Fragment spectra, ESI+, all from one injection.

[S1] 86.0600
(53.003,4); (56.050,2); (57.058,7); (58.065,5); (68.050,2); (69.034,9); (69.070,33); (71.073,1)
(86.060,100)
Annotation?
Ion C4H8NO+, likely [M+H]+ of C4H7NO; structure open. It comes off at 39 s.

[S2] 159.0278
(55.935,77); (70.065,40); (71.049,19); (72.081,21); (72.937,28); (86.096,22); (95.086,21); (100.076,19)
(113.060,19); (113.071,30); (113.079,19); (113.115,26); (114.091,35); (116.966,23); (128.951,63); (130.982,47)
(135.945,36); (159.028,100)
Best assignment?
Small ions: 71.049 C4H7O+. No formula scored well. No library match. It comes off at 40 s.

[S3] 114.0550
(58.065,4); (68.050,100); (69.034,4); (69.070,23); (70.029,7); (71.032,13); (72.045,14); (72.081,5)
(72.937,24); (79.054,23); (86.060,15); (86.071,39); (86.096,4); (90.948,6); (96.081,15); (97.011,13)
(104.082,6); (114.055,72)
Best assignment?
Ion C5H8NO2+, likely [M+H]+ of C5H7NO2; structure open. It comes off at 39 s.

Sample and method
Organism: Mus musculus
Mass spectrometer: Q Exactive
Study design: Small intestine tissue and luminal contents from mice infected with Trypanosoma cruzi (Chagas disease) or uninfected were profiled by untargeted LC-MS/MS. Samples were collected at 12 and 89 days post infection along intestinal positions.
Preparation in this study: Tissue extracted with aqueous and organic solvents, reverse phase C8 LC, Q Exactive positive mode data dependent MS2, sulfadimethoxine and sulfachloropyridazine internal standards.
Time: 12 days post infection
Setting: ileum
Treatment: Trypanosoma cruzi infection
Health: Chagas disease
Material: small intestine tissue
Distance from anus: 10 cm
Method: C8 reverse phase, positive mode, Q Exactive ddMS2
Dataset: Mice GIMap Small-Intestine Positive
